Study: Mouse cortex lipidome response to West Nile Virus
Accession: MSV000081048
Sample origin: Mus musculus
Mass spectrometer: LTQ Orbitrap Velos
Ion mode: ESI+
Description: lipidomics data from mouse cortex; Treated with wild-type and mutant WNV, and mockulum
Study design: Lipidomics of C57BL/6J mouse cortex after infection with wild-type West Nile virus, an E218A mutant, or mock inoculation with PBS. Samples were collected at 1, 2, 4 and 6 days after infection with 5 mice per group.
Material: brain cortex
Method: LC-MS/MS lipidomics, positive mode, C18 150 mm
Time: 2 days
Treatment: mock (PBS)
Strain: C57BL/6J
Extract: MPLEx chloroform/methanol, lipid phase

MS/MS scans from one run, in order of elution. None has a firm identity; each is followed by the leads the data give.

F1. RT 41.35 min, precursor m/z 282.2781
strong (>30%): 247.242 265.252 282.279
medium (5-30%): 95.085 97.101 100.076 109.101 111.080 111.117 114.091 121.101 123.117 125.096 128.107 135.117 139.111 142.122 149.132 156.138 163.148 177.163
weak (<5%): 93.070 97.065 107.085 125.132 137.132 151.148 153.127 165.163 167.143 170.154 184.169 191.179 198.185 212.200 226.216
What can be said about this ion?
Tentatively the lipid FA 18:1 amide (C18H35NO, [M+H]+). (p = 0.53).
Peak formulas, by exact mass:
- 93.070 = C7H9+
- 95.085 = C7H11+
- 97.065 = C6H9O+
- 97.101 = C7H13+
- 100.076 = C5H10NO+
- 107.085 = C8H11+
- 109.101 = C8H13+
- 111.080 = C7H11O+
- 111.117 = C8H15+
- 114.091 = C6H12NO+
- 121.101 = C9H13+
- 123.117 = C9H15+
- 125.096 = C8H13O+
- 125.132 = C9H17+
- 128.107 = C7H14NO+
- 135.117 = C10H15+
- 137.132 = C10H17+
- 139.111 = C9H15O+
- 142.122 = C8H16NO+
- 149.132 = C11H17+
- 151.148 = C11H19+
- 153.127 = C10H17O+
- 156.138 = C9H18NO+
- 165.163 = C12H21+
- 167.143 = C11H19O+
- 170.154 = C10H20NO+
- 184.169 = C11H22NO+ (loss of C7H14)
- 198.185 = C12H24NO+ (loss of C6H12)
- 212.200 = C13H26NO+ (loss of C5H10)
- 226.216 = C14H28NO+ (loss of C4H8)
- 247.242 = C18H31+ (loss of H2O + NH3)
- 265.252 = C18H33O+ (loss of NH3)
- 282.279 = C18H36NO+ precursor

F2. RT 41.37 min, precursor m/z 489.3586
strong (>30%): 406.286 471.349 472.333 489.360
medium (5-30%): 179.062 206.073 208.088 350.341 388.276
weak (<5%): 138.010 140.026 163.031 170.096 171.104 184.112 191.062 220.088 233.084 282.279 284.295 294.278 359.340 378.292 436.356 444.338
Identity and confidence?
Ranked ion formulas (unconfirmed): C30H50ClN2O+ (100% of fragment height). Losses from the precursor: NH3 to 472.333, H2O to 471.349.

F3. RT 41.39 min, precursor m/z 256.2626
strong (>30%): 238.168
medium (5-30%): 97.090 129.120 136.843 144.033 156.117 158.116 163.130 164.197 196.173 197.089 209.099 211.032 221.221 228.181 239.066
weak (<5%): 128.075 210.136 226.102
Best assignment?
Tentative composition C16H34NO+. A better scan would help confirm this.

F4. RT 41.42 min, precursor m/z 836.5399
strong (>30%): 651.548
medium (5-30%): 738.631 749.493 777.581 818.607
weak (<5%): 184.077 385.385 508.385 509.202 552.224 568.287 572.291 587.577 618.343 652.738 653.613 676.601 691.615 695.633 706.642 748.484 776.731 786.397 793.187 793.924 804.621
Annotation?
Tentative composition C46H79NO10P+. (p = 0.58).
Peak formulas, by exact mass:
- 651.548 = C40H76O4P+

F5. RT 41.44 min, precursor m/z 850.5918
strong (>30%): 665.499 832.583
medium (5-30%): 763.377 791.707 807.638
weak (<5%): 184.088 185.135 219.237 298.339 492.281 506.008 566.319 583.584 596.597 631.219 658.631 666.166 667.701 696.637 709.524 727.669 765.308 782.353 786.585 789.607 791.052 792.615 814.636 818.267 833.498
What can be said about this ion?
Tentative composition C48H85NO9P+. (p = 0.55).
Peak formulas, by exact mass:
- 832.583 = C48H83NO8P+ (loss of H2O)

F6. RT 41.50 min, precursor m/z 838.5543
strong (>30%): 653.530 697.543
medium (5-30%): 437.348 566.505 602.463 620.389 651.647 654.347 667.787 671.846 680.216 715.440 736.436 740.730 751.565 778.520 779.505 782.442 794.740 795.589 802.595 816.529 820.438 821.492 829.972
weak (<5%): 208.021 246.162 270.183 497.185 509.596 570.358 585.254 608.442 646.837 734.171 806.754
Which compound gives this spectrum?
Tentative composition C46H81NO10P+. Likely class: Glycerophospholipids. (p = 0.55).
Peak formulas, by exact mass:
- 208.021 = C2H11NO8P+
- 270.183 = C11H29NO4P+
- 437.348 = C23H49O7+
- 620.389 = C31H59NO9P+
- 697.543 = C40H76NO6P+•
- 751.565 = C44H80O7P+ (loss of C2HNO3)
- 779.505 = C43H74NO9P+•

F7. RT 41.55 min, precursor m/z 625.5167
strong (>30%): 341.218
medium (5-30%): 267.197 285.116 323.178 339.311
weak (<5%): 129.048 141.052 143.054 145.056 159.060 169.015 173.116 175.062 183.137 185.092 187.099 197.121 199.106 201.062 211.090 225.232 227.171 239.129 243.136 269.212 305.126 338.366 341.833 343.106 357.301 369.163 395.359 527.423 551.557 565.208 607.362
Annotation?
The ion is C41H69O4+. A better scan would help confirm this. Some main peaks are unassigned, so the spectrum may be mixed.

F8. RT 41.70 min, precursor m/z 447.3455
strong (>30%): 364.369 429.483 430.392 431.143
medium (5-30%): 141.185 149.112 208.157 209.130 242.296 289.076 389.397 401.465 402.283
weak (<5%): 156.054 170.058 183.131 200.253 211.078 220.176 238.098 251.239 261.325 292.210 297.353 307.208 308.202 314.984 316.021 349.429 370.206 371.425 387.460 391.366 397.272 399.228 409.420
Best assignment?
Tentative composition C28H47O4+. A better scan would help confirm this. Some main peaks are unassigned, so the spectrum may be mixed.

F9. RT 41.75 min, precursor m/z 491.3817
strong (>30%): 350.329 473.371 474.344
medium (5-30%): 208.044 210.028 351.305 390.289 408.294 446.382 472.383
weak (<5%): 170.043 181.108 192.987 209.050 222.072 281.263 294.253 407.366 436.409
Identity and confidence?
Tentative composition C29H51N2O4+. A better scan would help confirm this. (p = 0.76).
Peak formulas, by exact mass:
- 351.305 = C26H39+
- 390.289 = C23H38N2O3+•
- 473.371 = C29H49N2O3+ (loss of H2O)

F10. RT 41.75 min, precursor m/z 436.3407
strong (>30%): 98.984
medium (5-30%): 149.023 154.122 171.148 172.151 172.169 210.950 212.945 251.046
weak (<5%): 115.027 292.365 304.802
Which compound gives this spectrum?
Tentative composition C26H46NO4+. A better scan would help confirm this.

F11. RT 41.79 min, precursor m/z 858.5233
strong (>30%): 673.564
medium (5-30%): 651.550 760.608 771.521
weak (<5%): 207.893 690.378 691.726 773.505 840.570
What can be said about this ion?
Ion C46H78NNaO10P+, likely [M+Na]+ of C46H78NO10P; structure open. Likely class: Glycerophospholipids. A better scan would help confirm this. (p = 0.91).
Peak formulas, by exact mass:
- 673.564 = C43H78O3P+

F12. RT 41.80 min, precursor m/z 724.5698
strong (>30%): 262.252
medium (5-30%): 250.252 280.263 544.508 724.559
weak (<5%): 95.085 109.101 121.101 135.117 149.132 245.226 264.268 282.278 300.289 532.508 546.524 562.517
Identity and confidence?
Tentatively the lipid HexCer 36:3;O2 (C42H77NO8, [M+H]+). (p = 0.64).
Peak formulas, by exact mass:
- 250.252 = C17H32N+
- 262.252 = C18H32N+
- 280.263 = C18H34NO+
- 544.508 = C36H66NO2+
- 546.524 = C36H68NO2+

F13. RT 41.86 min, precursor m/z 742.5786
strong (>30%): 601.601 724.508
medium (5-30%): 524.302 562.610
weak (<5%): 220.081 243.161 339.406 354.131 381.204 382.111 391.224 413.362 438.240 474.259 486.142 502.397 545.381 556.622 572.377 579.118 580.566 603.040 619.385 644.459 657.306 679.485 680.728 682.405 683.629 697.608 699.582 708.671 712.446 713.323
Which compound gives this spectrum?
Tentative composition C42H80NO9+. Another ion of the same compound would help confirm this.

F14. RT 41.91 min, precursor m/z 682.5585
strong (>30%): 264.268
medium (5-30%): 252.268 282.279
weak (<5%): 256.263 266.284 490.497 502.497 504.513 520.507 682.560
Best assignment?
Probably HexCer 34:1;O2, C40H77NO8, as [M+H-H2O]+. (p = 0.72).
Peak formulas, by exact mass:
- 252.268 = C17H34N+
- 264.268 = C18H34N+
- 282.279 = C18H36NO+
- 520.507 = C34H66NO2+
- 682.560 = C40H76NO7+ precursor

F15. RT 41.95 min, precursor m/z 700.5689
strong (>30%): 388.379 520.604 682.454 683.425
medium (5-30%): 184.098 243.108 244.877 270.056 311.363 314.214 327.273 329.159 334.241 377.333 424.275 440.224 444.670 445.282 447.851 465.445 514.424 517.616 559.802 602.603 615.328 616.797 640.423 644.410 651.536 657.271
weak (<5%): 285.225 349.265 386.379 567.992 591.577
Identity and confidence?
Tentative composition C40H78NO8+. Some main peaks are unassigned, so the spectrum may be mixed.

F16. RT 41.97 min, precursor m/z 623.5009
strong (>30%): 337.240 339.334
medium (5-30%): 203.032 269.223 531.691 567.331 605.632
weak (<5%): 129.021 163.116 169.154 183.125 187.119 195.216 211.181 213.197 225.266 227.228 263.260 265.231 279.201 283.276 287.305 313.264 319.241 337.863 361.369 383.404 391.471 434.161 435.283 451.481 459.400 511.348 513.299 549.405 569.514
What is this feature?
The ion is C41H67O4+. A better scan would help confirm this.
